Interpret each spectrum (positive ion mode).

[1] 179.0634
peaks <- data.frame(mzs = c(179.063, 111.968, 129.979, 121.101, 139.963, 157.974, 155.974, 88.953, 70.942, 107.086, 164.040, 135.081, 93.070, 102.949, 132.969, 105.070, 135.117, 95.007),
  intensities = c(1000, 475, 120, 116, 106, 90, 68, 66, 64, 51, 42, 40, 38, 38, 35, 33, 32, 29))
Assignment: By mass alone: 105.070 C8H9+, 93.070 C7H9+. Retention time: 2.6 min.

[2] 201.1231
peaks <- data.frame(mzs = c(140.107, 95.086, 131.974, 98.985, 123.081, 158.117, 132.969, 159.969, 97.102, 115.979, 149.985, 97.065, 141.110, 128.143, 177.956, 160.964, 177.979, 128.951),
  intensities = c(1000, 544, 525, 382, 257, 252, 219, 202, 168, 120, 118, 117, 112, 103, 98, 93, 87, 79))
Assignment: Best ion formula, uncertain: C9H17N2O3+. Retention time: 2.1 min.
Annotated peaks: 95.086 C7H11+; 97.065 C6H9O+; 97.102 C7H13+; 123.081 C8H11O+ loss of CH6N2O2; 140.107 C8H14NO+ loss of CH3NO2; 158.117 C8H16NO2+ loss of HNCO

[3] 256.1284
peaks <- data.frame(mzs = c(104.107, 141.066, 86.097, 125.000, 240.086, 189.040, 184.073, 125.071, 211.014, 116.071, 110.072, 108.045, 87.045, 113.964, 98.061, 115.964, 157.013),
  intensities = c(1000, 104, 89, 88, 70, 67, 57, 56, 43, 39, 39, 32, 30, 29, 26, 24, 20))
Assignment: Formula candidates: C11H18N3O4+ (58% of fragment height). By mass alone: 141.066 C6H9N2O2+, 125.071 C6H9N2O+, 104.107 C5H14NO+, 86.097 C5H12N+. Often a marker: 104.107 (choline); isomers are possible. Retention time: 0.3 min.

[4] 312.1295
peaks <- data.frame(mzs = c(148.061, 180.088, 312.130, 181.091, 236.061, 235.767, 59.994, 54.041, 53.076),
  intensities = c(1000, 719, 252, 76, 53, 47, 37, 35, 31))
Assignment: [M+H]+ of C12H17N5O5, probably COCNc1ncnc2c1ncn2C1OC(CO)C(O)C1O. Likely class: Purine nucleosides. Retention time: 1.2 min.
Candidates for C12H17N5O5 [M+H]+, with the chance of each: COCNc1ncnc2c1ncn2C1OC(CO)C(O)C1O: 71%; other: 29%
Annotated peaks: 180.088 C7H10N5O+; 312.130 C12H18N5O5+ (precursor)

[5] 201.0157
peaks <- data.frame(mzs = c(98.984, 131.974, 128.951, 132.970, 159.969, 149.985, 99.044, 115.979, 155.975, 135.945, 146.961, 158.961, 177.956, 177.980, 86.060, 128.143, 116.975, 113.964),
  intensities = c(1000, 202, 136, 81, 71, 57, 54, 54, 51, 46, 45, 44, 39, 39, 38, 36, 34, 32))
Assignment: C4H10O7P+; most likely C4H9O7P as [M+H]+. No structure assigned. Retention time: 0.8 min.
Candidates for C4H9O7P [M+H]+, with the chance of each: Erythrose 4-phosphate, O=CC(O)C(O)COP(=O)(O)O: 27%; [(2R)-1,4-dihydroxy-3-oxobutan-2-yl] dihydrogen phosphate, O=C(CO)C(CO)OP(=O)(O)O: 5%; phosphono 2,3-dihydroxybutanoate, CC(O)C(O)C(=O)OP(=O)(O)O: 3%; other: 65%
Annotated peaks: 98.984 H4O4P+; 132.970 C3H2O4P+ loss of CH8O3

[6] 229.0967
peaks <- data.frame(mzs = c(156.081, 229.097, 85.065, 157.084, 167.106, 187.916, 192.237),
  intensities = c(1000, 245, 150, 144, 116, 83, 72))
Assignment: Best ion formula, uncertain: C13H13N2O2+. Retention time: 1.5 min.
Annotated peaks: 85.065 C5H9O+; 156.081 C11H10N+ loss of C2H3NO2; 229.097 C13H13N2O2+ (precursor)

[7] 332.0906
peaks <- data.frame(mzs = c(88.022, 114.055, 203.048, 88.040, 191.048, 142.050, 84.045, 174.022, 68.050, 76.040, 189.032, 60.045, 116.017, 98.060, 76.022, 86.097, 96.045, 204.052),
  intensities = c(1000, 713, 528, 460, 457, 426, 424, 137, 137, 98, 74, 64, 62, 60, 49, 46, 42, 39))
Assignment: C12H18N3O6S+; most likely C12H17N3O6S as [M+H]+. No structure assigned. Likely class: Carboxylic acids and derivatives. Retention time: 0.7 min.
Annotated peaks: 60.045 C2H6NO+; 68.050 C4H6N+; 76.022 C2H6NS+; 76.040 C2H6NO2+; 84.045 C4H6NO+; 86.097 C5H12N+; 88.022 C3H6NS+; 88.040 C3H6NO2+; 96.045 C5H6NO+; 98.060 C5H8NO+; 114.055 C5H8NO2+; 116.017 C4H6NOS+; 142.050 C6H8NO3+; 174.022 C6H8NO3S+; 189.032 C6H9N2O3S+; 191.048 C6H11N2O3S+; 203.048 C7H11N2O3S+

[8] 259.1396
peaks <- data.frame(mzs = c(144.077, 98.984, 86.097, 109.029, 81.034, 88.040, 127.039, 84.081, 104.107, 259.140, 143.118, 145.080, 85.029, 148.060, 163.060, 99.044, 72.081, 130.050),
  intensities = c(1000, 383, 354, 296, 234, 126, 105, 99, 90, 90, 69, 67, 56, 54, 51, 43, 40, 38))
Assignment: Best ion formula, uncertain: C10H19N4O4+. This spectrum alone may not be enough to confirm it. Retention time: 0.4 min.
Annotated peaks: 72.081 C4H10N+; 81.034 C5H5O+; 84.081 C5H10N+; 85.029 C4H5O2+; 86.097 C5H12N+; 88.040 C3H6NO2+; 99.044 C5H7O2+; 104.107 C5H14NO+; 109.029 C6H5O2+; 127.039 C6H7O3+; 143.118 C7H15N2O+; 144.077 C5H10N3O2+; 148.060 C5H10NO4+; 259.140 C10H19N4O4+ (precursor)

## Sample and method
Source: Homo sapiens
MS platform: Q Exactive
Study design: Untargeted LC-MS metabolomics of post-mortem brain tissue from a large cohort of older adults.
Material: brain tissue
Study: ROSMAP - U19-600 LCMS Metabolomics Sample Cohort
